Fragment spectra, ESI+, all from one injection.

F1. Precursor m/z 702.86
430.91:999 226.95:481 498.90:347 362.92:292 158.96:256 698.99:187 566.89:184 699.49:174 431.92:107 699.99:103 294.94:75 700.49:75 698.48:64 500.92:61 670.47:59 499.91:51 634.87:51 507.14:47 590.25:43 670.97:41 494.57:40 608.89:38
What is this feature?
Likely salt cluster ion: C10H6O16F6Na9+. Retention time: 11.3 min.

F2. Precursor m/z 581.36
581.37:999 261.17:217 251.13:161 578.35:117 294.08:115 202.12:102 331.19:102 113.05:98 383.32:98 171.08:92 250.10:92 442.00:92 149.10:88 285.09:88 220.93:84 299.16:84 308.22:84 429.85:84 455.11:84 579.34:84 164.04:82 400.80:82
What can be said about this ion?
Tentative composition C30H54NaO9+. This ion alone may not settle the call. Retention time: 5.4 min.

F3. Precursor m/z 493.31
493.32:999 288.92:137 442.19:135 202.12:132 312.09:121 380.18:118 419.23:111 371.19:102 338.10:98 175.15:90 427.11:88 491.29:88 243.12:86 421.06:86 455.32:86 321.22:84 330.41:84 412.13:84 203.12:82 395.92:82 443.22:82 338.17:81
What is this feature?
Tentative composition C26H46NaO7+. This ion alone may not settle the call. Retention time: 5.5 min.

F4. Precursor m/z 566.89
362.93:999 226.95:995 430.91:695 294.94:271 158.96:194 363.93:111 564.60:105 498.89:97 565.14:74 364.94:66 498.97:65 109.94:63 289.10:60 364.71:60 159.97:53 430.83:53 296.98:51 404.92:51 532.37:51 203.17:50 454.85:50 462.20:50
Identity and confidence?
Reads as inorganic or metal-containing ion. Retention time: 10.9 min.

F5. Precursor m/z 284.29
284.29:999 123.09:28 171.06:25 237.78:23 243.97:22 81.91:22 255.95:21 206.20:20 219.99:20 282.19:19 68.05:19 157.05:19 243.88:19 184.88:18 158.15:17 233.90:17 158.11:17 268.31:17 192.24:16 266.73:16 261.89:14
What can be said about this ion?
Tentative composition C18H38NO+. This scan alone may not settle the call. Retention time: 10.2 min.

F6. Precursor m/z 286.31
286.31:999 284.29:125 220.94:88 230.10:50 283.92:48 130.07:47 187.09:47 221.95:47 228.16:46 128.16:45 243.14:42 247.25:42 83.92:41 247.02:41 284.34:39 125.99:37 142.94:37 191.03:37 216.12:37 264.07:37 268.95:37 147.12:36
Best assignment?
Tentative composition C18H40NO+. This scan alone may not settle the call. Retention time: 8.0 min.

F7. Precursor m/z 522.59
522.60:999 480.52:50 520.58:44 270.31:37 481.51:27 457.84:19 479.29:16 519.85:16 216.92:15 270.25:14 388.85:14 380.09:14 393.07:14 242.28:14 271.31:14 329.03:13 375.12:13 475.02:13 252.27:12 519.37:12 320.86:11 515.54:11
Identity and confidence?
Tentative composition C36H76N+. This scan alone may not settle the call. Retention time: 11.3 min.

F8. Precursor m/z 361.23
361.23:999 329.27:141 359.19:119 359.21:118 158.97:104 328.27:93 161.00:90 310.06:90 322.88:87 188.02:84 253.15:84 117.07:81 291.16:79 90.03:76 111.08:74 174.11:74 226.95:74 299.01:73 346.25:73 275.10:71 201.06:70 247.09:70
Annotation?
Tentative composition C20H34NaO4+. This ion alone may not settle the call. Retention time: 5.5 min.

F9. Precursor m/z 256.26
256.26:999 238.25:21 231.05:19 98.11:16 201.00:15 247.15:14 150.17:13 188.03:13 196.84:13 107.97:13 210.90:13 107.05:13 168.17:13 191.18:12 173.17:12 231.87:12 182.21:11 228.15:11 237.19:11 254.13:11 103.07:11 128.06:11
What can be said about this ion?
Tentative composition C16H34NO+. This scan alone may not settle the call. Retention time: 9.1 min.

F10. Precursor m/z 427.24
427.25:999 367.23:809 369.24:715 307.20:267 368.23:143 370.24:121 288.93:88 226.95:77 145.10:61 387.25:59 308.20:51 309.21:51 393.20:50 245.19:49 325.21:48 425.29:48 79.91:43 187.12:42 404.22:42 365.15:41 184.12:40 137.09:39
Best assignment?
C24H36NaO5+; most likely C24H36O5 as [M+Na]+. No structure assigned. This scan alone may not settle the call. Retention time: 6.5 min.

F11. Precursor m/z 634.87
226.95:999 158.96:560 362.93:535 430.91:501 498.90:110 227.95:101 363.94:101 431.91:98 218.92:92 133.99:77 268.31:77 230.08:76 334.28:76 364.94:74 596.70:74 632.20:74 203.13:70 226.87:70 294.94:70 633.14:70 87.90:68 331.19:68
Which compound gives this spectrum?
Reads as inorganic or metal-containing ion. Retention time: 11.2 min.

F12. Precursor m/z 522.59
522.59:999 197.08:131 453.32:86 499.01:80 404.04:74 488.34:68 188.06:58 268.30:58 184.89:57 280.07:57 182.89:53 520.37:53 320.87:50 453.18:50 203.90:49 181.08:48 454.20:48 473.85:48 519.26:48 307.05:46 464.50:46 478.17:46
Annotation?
Tentative composition C36H76N+. This scan alone may not settle the call. Retention time: 9.7 min.

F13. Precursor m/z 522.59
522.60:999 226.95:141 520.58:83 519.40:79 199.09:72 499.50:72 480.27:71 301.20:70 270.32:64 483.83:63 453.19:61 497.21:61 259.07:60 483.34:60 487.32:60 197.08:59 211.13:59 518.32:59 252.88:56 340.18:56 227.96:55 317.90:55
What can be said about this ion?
Tentative composition C36H76N+. This scan alone may not settle the call. Retention time: 9.3 min.

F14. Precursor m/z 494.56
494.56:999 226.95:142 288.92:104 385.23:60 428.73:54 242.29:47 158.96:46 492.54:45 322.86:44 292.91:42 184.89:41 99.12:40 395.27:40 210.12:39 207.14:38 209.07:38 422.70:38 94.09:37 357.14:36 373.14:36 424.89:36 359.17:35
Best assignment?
Tentative composition C34H72N+. This scan alone may not settle the call. Retention time: 9.2 min.

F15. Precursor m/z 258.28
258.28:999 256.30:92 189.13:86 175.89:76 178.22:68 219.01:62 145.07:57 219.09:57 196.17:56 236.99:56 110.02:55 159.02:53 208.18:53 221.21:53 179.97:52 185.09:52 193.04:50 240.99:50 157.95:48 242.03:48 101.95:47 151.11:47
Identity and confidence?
Tentative composition C16H36NO+. This scan alone may not settle the call. Retention time: 5.4 min.

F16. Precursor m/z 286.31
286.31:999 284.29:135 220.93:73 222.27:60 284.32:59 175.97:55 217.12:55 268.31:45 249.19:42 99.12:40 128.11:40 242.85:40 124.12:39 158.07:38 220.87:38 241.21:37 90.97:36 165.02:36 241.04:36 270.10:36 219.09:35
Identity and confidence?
Tentative composition C18H40NO+. This scan alone may not settle the call. Retention time: 9.5 min.

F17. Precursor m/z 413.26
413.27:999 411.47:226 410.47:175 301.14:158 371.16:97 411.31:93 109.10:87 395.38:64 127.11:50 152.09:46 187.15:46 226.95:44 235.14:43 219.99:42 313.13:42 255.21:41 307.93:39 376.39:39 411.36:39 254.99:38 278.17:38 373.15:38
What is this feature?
Tentative composition C24H38NaO4+. This scan alone may not settle the call. Retention time: 10.0 min.

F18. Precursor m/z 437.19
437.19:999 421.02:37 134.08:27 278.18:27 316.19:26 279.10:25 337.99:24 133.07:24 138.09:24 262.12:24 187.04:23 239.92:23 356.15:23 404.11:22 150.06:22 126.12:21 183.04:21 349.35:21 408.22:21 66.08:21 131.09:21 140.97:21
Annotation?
Tentative composition C24H30NaO6+. This ion alone may not settle the call. Retention time: 3.8 min.

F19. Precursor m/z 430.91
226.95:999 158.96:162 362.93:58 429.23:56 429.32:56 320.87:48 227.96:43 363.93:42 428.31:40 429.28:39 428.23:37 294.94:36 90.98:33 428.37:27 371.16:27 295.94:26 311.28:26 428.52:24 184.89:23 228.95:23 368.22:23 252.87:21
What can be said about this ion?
Reads as inorganic or metal-containing ion. Retention time: 10.9 min.

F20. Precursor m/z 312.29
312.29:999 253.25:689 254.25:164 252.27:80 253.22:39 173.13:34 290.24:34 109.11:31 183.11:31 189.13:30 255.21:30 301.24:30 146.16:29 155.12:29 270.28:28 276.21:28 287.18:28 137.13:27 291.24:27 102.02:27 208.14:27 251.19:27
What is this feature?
Tentative composition C19H38NO2+. Retention time: 8.0 min.

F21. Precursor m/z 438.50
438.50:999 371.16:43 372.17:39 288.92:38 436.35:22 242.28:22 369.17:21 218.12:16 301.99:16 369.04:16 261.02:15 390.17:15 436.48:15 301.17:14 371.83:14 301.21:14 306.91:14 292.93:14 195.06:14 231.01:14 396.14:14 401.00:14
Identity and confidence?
Tentative composition C30H64N+. This scan alone may not settle the call. Retention time: 10.7 min.

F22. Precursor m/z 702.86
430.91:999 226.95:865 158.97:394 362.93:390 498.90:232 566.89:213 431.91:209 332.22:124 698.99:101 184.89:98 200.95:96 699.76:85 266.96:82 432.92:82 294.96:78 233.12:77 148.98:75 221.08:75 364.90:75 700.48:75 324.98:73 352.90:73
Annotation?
Likely salt cluster ion: C10H6O16F6Na9+. Retention time: 10.8 min.

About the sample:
Source: Cyanobacteria
Mass spectrometer: maXis
Preparation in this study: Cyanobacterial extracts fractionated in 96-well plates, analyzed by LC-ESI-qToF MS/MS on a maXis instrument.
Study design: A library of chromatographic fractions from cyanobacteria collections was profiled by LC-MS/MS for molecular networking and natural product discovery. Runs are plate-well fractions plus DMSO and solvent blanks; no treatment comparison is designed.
Method: LC-ESI-qToF MS/MS, maXis
Data set: Cyanobacteria
